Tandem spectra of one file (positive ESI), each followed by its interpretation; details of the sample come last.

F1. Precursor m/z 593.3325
# Abundant, > 33 %
344.1719 [C19H24N2O4+•]; 343.1645 [C19H23N2O4+]
# Less abundant, 8–33 %
593.3318 [precursor]; 345.1746; 468.2474 [C26H34N3O5+ loss of C7H11NO]; 469.2541
# Low abundance, ≤ 8 %
591.3172
Call: C33H45N4O6+; most likely C33H44N4O6 as [M+H]+. No structure assigned. Likely class: Tetrapyrroles and derivatives. Estimated probability 0.88. Retention 4.1 min.
Chance of each structure for C33H44N4O6 [M+H]+: 0.12 CCC1=C(C)C(=O)NC1CC1=NC(=Cc2[nH]c(CC3NC(=O)C(CC)C3C)c(C)c2CCC(=O)O)C(CCC(=O)O)=C1C (in silico) | 0.04 CCC=C(C)C(Cc1[nH]c(C=C2N=C(CC3NC(=O)C(C)=C3CC)C(C)=C2CCC(=O)O)c(CCC(=O)O)c1C)NC=O | 0.84 none of these

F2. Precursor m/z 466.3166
# Abundant, > 33 %
337.2508 [C24H33O+ loss of C2H11NO5]; 412.2864; 319.2416 [C24H31+ loss of C2H13NO6]; 161.1308; 199.1463; 147.1157 [C11H15+]
# Less abundant, 8–33 %
355.2632 [C24H35O2+ loss of C2H9NO4]; 213.1623; 159.1157 [C12H15+]; 338.2564; 158.0786; 185.1297; 145.1010 [C11H13+]; 177.1252; 209.1299; 171.1189; 133.1007 [C10H13+]; 211.1476 [C16H19+]; 189.1294; 175.1102; 239.1759; 225.1641 [C17H21+]; 173.1317 [C13H17+]; 181.1008 [C14H13+]; 227.1409; 430.2930 [C26H40NO4+ loss of 2 H2O]; 197.1336; 223.1474 [C17H19+]
Call: C26H44NO6+; most likely C26H40O6 as [M+NH4]+. No structure assigned. Likely class: Steroids and steroid derivatives. This scan alone may not settle the call. Estimated probability 0.87. Retention 4.4 min.
Chance of each structure for C26H43NO6 [M+H]+: 0.07 CC(CCC(=O)NCC(=O)O)C1CCC2C3(O)CCC4CC(O)CCC4(C)C3CC(O)C12C | 0.06 glycohyocholic acid, CC(CCC(=O)NCC(=O)O)C1CCC2C3C(O)C(O)C4CC(O)CCC4(C)C3CCC12C | 0.05 CC(CCC(=O)NCC(=O)O)C1CCC2C3CC(O)C4CC(O)CCC4(C)C3CC(O)C12C | 0.82 none of these

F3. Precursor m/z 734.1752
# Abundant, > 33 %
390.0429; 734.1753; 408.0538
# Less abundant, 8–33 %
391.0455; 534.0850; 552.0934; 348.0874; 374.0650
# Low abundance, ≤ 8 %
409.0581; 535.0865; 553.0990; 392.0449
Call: No formula scored well. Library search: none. Retention 3.6 min.

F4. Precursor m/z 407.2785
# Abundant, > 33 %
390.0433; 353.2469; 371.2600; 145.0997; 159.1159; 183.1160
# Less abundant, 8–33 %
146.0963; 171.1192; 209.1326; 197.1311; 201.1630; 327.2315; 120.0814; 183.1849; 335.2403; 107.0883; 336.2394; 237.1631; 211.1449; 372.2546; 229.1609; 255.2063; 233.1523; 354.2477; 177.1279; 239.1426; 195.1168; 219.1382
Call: Mass differences fit 3 H2O to 353.2469. Fragments with one fitting formula: 146.0963 C10H12N+. No formula scored well. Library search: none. Retention 4.0 min.

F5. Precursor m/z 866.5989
# Abundant, > 33 %
371.2575 [C24H35O3+]; 389.2682 [C24H37O4+]; 353.2467 [C24H33O2+]
# Less abundant, 8–33 %
372.2616; 442.3148 [C24H44NO6+]; 390.2717; 354.2504; 407.2787 [C24H39O5+]
# Low abundance, ≤ 8 %
335.2366 [C24H31O+]; 445.2563 [C26H37O6+]; 447.2685 [C33H35O+]; 369.2422 [C24H33O3+]; 849.5699 [C48H81O12+ loss of NH3]
Call: Tentative composition C48H84NO12+. This ion alone may not settle the call. Estimated probability 0.83. Retention 4.3 min.

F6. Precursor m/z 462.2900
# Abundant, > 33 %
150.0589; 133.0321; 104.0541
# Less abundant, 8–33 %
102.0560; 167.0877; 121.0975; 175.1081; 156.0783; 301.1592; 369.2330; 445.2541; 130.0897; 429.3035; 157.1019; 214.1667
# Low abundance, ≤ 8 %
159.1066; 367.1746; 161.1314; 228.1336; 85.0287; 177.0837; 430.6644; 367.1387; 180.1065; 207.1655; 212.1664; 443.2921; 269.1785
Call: Fragments with one fitting formula: 121.0975 C4H13N2O2+, 85.0287 C4H5O2+. No formula scored well. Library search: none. Retention 3.9 min.

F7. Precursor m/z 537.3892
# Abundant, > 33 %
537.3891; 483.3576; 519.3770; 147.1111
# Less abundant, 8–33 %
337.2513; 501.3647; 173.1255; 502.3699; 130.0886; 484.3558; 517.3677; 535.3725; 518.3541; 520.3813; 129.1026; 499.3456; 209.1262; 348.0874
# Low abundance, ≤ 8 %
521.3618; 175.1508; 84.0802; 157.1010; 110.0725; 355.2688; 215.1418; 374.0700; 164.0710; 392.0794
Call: [M+H]+ of C30H52N2O6; a weak lead is Lys-CA, CC(CCC(=O)NC(CCCCN)C(=O)O)C1CCC2C3C(O)CC4CC(O)CCC4(C)C3CC(O)C12C or something close to it. Retention 3.9 min.

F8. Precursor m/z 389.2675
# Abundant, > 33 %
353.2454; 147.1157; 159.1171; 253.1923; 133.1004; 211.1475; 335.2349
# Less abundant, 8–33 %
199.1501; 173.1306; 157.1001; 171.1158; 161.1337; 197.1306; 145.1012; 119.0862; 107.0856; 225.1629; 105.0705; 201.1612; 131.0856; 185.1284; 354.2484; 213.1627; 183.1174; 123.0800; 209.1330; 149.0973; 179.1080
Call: Ion formula C24H37O4+; adduct and structure open. Retention 4.2 min.

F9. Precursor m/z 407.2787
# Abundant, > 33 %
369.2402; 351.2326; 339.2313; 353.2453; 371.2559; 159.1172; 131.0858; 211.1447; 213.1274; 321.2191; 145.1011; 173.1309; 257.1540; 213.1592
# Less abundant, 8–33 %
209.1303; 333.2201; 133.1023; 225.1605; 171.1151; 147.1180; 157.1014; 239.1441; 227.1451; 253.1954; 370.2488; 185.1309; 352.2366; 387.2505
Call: Ion formula C24H39O5+; adduct and structure open. Retention 4.5 min.

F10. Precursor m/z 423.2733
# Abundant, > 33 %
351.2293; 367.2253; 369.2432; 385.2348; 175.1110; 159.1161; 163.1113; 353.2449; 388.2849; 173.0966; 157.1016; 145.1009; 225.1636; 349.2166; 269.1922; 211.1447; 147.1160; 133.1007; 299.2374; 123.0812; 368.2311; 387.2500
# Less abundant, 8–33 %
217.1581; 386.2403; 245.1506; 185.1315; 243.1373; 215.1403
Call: C24H39O6+; most likely C24H38O6 as [M+H]+. No structure assigned. Retention 4.1 min.

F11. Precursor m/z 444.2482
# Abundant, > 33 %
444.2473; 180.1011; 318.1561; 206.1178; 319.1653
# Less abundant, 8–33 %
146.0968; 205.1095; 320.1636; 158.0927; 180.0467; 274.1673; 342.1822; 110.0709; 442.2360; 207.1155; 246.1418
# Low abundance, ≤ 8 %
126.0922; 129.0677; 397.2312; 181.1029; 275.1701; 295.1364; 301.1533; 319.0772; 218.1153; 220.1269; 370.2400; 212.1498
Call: Fragments with one fitting formula: 146.0968 C10H12N+, 110.0709 C5H8N3+. No formula scored well. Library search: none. Retention 3.7 min.

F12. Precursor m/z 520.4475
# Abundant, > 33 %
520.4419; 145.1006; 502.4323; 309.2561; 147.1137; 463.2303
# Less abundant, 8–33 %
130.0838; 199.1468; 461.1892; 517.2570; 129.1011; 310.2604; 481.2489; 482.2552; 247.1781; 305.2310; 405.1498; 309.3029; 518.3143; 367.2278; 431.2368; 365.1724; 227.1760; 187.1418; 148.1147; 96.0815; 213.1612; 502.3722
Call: Tentative composition C31H58N3O3+. This scan alone may not settle the call. Retention 4.5 min.

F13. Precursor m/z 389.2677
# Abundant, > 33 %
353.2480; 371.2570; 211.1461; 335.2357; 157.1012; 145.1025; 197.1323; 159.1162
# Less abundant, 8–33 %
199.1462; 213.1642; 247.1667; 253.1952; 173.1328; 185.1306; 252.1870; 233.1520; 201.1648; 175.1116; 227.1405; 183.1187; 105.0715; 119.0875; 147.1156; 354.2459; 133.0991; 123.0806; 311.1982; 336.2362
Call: Likely CC(CCC(=O)O)C1CCC2C3C(O)C(O)C4CC(O)CCC4(C)C3CC(O)C12C or a close isomer (C24H40O6, [M+H-2H2O]+). Retention 4.0 min.

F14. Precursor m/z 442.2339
# Abundant, > 33 %
318.1569 [C17H22N2O4+•]
# Less abundant, 8–33 %
319.1579; 205.1091 [C12H15NO2+•]; 442.2361 [precursor]; 204.1012 [C12H14NO2+]; 183.1470
# Low abundance, ≤ 8 %
162.0910 [C10H12NO+]; 209.1036; 267.1636; 86.0956 [C5H12N+]; 206.1134; 185.1284 [C9H17N2O2+]; 235.1442 [C13H19N2O2+]; 233.0786; 199.1870; 145.0908; 225.1613
Call: Tentative composition C24H32N3O5+. This scan alone may not settle the call. Estimated probability 0.83. Retention 3.6 min.
Chance of each structure for C24H31N3O5 [M+H]+: 0.11 Phe-Tyr-Leu, CC(C)CC(NC(=O)C(Cc1ccc(O)cc1)NC(=O)C(N)Cc1ccccc1)C(=O)O | 0.11 Tyr-Phe-Leu, CC(C)CC(NC(=O)C(Cc1ccccc1)NC(=O)C(N)Cc1ccc(O)cc1)C(=O)O | 0.06 Tyr-Phe-Ile, CCC(C)C(NC(=O)C(Cc1ccccc1)NC(=O)C(N)Cc1ccc(O)cc1)C(=O)O | 0.05 Phe-Tyr-Ile, CCC(C)C(NC(=O)C(Cc1ccc(O)cc1)NC(=O)C(N)Cc1ccccc1)C(=O)O | 0.04 Phe-Leu-Tyr, CC(C)CC(NC(=O)C(N)Cc1ccccc1)C(=O)NC(Cc1ccc(O)cc1)C(=O)O | 0.63 none of these

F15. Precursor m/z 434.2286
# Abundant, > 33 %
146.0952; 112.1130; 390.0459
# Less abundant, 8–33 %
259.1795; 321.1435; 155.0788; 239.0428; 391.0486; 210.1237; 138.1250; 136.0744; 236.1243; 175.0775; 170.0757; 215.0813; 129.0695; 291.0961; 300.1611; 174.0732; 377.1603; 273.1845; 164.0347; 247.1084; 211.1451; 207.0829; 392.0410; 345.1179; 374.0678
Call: Fragments with one fitting formula: 129.0695 C10H9+. No formula scored well. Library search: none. Retention 3.6 min.

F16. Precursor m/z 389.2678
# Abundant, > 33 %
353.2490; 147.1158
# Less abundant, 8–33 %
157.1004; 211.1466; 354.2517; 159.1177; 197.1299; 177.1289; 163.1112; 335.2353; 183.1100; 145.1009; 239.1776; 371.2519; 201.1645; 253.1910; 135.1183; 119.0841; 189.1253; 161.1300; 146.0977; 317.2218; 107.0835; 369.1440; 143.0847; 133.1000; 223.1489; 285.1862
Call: Ion formula C24H37O4+; adduct and structure open. Retention 3.9 min.

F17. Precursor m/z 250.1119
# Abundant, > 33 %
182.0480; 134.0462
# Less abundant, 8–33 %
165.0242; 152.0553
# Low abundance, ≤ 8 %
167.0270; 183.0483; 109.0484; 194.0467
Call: Tentative composition C11H16N5S+. This scan alone may not settle the call. Retention 4.5 min.

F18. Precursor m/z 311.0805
# Abundant, > 33 %
156.0768 [C6H10N3O2+ (*Nc1cc(OC)nc(OC)n1)]; 108.0451 [C6H6NO+]
# Less abundant, 8–33 %
156.0111 [C6H6NO2S+ (*S(=O)(=O)c1ccc(N)cc1)]; 311.0811 [precursor]; 245.1033 [C12H13N4O2+ loss of H2O2S]; 154.0611 [C6H8N3O2+ (*Nc1cc(OC)nc(OC)n1)]; 173.0580 [C9H7N3O+•]; 218.0236 [C6H8N3O4S+ (*S(=O)(=O)Nc1cc(OC)nc(OC)n1)]; 230.0794
# Low abundance, ≤ 8 %
141.0530; 157.0788; 155.0692 [C8H11O3+ loss of C4H4N4OS]; 92.0510
Call: [M+H]+ of C12H14N4O4S, probably Sulfadimethoxine, COc1cc(NS(=O)(=O)c2ccc(N)cc2)nc(OC)n1. Likely class: Benzene and substituted derivatives. Estimated probability 0.78. Retention 3.8 min.
Chance of each structure for C12H14N4O4S [M+H]+: 0.78 Sulfadimethoxine, COc1cc(NS(=O)(=O)c2ccc(N)cc2)nc(OC)n1 | 0.09 sulphamoprine, COc1cc(OC)nc(NS(=O)(=O)c2ccc(N)cc2)n1 | 0.05 Sulfadoxine, COc1ncnc(NS(=O)(=O)c2ccc(N)cc2)c1OC | 0.08 none of these

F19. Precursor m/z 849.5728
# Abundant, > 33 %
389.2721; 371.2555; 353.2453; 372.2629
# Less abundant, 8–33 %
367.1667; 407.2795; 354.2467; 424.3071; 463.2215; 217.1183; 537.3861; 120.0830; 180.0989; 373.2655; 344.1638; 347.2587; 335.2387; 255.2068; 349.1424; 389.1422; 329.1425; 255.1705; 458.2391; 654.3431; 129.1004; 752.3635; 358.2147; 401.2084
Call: Tentative composition C48H81O12+. Retention 4.0 min.

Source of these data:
Sample origin: Mus musculus
Instrument: impact
Extract: methanol-water (1:1)
Health: healthy
Method: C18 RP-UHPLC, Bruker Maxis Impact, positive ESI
Material: caecum tissue
Dataset: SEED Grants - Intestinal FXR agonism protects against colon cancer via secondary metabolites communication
